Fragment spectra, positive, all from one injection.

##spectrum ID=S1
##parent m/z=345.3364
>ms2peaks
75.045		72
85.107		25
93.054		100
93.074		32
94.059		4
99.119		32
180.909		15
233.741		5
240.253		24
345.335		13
Best ion formula, uncertain: C21H45O3+. This scan alone may not settle the call. Retention 8.2 min.
Fragment ions: m/z 75.045 C3H7O2+; m/z 93.054 C3H9O3+; m/z 345.335 C21H45O3+ precursor

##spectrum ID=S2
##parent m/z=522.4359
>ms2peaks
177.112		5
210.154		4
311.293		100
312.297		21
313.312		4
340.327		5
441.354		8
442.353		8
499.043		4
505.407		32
Ion formula C28H60NO7+; adduct and structure open. Some main peaks are unassigned, so the spectrum may be mixed. Retention 8.2 min.

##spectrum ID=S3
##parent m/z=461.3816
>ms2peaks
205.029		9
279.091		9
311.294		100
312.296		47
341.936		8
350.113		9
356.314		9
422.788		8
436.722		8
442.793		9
Likely formula C26H52O6 ([M+H]+, ion C26H53O6+). Retention 8.2 min.
Fragment ions: m/z 311.294 C20H39O2+
Structure candidates for C26H52O6 [M+H]+, most likely first: 2-[2-[2-(2-hydroxyethoxy)ethoxy]ethoxy]ethyl octadecanoate, CCCCCCCCCCCCCCCCCC(=O)OCCOCCOCCOCCO: 0.44; something else: 0.56

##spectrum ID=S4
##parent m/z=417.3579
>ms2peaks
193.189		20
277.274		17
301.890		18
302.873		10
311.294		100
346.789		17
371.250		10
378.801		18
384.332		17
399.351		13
Best ion formula, uncertain: C24H49O5+. Retention 8.2 min.

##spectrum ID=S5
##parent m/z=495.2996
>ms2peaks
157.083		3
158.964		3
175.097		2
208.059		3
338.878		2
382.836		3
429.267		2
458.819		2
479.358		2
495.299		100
Ion formula C29H45NaO3P+; adduct and structure open. This ion alone may not settle the call. Retention 8.4 min.

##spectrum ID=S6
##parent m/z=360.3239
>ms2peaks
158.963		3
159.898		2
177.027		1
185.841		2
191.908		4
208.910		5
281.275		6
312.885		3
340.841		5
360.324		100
Best ion formula, uncertain: C22H43NNaO+. This ion alone may not settle the call. Retention 8.4 min.

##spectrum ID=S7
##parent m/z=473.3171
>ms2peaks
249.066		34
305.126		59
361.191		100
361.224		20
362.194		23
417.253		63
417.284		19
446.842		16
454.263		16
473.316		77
Ion formula C29H46O3P+; adduct and structure open. This scan alone may not settle the call. Retention 8.4 min.

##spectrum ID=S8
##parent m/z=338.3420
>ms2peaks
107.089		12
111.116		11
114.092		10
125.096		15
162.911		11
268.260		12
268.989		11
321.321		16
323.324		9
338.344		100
Best ion formula, uncertain: C22H44NO+. This scan alone may not settle the call. Retention 8.4 min.

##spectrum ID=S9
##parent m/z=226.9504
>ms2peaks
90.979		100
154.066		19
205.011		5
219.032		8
Reads as salt cluster ion (C3H3O6Na4+). This scan alone may not settle the call. Retention 8.4 min.

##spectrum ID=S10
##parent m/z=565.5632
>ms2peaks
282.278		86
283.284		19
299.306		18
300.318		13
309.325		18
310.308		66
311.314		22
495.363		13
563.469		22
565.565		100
Tentatively N-[2-(hexadecanoylamino)ethyl]octadecanamide, CCCCCCCCCCCCCCCCCC(=O)NCCNC(=O)CCCCCCCCCCCCCCC or a related isomer (C36H72N2O2, [M+H]+). This scan alone may not settle the call. Retention 8.6 min.
Fragment ions: m/z 282.278 C18H36NO+; m/z 299.306 C18H39N2O+; m/z 309.325 C20H41N2+; m/z 310.308 C20H40NO+; m/z 565.565 C36H73N2O2+ precursor
Structure candidates for C36H72N2O2 [M+H]+, most likely first: N-[2-(hexadecanoylamino)ethyl]octadecanamide, CCCCCCCCCCCCCCCCCC(=O)NCCNC(=O)CCCCCCCCCCCCCCC: 0.69; something else: 0.31

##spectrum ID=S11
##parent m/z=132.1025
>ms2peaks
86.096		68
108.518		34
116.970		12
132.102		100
Likely formula C6H13NO2 ([M+H]+, ion C6H14NO2+). Class: Carboxylic acids and derivatives. This scan alone may not settle the call. Retention 8.8 min.
Fragment ions: m/z 86.096 C5H12N+ (loss of CH2O2); m/z 132.102 C6H14NO2+ precursor
Structure candidates for C6H13NO2 [M+H]+, most likely first: Leucine, CC(C)CC(N)C(=O)O: 0.27; Isoleucine, CCC(C)C(N)C(=O)O: 0.04; something else: 0.69

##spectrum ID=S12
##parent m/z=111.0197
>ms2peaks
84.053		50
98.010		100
Best ion formula, uncertain: C2H8O3P+. This scan alone may not settle the call. Retention 8.9 min.

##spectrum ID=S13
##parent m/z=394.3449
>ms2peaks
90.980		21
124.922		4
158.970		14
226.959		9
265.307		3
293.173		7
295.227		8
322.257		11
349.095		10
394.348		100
Best ion formula, uncertain: C28H44N+. This scan alone may not settle the call. Retention 9.0 min.

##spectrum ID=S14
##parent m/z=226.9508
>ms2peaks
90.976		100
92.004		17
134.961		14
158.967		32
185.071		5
Reads as salt cluster ion (C3HO4F3Na3+). This scan alone may not settle the call. Retention 9.1 min.

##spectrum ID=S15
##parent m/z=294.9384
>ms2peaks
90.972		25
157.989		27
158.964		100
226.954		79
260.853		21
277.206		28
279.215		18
Reads as salt cluster ion (C4O4F6Na3+). Retention 9.2 min.

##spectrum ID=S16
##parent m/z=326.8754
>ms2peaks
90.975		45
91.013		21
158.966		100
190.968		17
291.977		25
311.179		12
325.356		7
Reads as inorganic or metal-containing ion. Retention 9.2 min.

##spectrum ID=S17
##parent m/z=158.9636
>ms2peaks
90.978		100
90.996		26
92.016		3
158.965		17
Reads as salt cluster ion (C2H2O4Na3+). This scan alone may not settle the call. Retention 9.3 min.

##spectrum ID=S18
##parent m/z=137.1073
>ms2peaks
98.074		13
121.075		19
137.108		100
Likely formula C8H12N2 ([M+H]+, ion C8H13N2+). This scan alone may not settle the call. Retention 9.4 min.
Fragment ions: m/z 121.075 C7H9N2+ (loss of CH4); m/z 137.108 C8H13N2+ precursor
Structure candidates for C8H12N2 [M+H]+, most likely first: 2,3,5,6-Tetramethylpyrazine, Cc1nc(C)c(C)nc1C: 0.12; 5-methyl-2,4,6-trimethylidene-1,3-diazinane, C=C1NC(=C)C(C)C(=C)N1: 0.05; something else: 0.83

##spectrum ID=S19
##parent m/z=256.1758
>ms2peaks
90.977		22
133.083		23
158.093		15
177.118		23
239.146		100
Ion formula C10H26NO6+; adduct and structure open. This scan alone may not settle the call. Retention 9.7 min.

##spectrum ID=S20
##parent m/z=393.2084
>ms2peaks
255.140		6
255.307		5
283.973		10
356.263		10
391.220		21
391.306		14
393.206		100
Best ion formula, uncertain: C16H34NaO9+. This ion alone may not settle the call. Retention 9.7 min.

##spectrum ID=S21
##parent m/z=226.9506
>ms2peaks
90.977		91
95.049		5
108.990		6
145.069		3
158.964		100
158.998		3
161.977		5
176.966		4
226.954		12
Reads as salt cluster ion (C3HO4F3Na3+). Retention 9.7 min.

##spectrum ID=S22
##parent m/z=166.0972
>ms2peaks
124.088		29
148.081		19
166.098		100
Ion formula C8H12N3O+; adduct and structure open. This scan alone may not settle the call. Retention 9.7 min.

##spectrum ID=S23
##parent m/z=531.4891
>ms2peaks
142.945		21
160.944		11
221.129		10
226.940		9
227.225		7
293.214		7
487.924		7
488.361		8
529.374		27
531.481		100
Ion formula C32H64N2NaO2+; adduct and structure open. This ion alone may not settle the call. Retention 9.7 min.

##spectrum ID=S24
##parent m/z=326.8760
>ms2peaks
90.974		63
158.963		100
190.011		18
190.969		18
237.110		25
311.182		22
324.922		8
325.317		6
Reads as inorganic or metal-containing ion. Retention 9.8 min.

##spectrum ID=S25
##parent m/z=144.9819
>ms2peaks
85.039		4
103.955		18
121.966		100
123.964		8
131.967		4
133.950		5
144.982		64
Reads as inorganic or metal-containing ion. Retention 9.9 min.

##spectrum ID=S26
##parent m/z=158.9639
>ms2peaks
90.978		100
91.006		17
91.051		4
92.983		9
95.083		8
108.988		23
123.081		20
Reads as salt cluster ion (C2H2O4Na3+). This scan alone may not settle the call. Retention 9.9 min.

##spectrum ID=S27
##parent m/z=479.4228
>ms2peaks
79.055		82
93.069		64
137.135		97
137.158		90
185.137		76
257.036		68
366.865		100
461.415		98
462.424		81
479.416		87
Precursor loses H2O to 461.415. Retention 9.9 min.

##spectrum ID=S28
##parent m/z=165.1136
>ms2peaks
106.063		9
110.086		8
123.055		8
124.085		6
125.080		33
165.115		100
Best ion formula, uncertain: C8H13N4+. This scan alone may not settle the call. Retention 9.9 min.

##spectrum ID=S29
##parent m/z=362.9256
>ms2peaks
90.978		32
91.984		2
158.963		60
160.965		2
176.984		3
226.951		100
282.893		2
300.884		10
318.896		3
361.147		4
Reads as inorganic or metal-containing ion. Retention 10.0 min.

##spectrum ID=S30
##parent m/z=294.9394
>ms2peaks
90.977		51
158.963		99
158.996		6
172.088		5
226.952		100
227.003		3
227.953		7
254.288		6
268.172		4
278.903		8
Reads as salt cluster ion (C4O4F6Na3+). Retention 10.0 min.

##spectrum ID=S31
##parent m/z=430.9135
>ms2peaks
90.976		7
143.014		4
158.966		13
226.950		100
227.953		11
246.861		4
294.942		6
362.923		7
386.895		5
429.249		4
Reads as inorganic or metal-containing ion. Retention 10.0 min.

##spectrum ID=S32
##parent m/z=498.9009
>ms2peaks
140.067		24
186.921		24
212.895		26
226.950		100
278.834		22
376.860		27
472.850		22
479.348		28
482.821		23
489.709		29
Reads as inorganic or metal-containing ion. This scan alone may not settle the call. Retention 10.0 min.

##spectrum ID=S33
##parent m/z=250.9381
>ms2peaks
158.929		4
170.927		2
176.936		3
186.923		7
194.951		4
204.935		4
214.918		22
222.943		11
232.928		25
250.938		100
Reads as inorganic or metal-containing ion. Retention 10.0 min.

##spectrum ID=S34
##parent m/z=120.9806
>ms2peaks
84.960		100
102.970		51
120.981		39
Reads as calcium adduct ion (CaCH5O4+). Retention 10.0 min.

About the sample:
Species: Homo sapiens
Mass spectrometer: maXis
Clinical group: healthy
Method: C18 reverse phase, ESI positive, maXis
Extract: ethanol-water 1:1
Material: facial skin swab
Project: Shiseido skin samples
Accession: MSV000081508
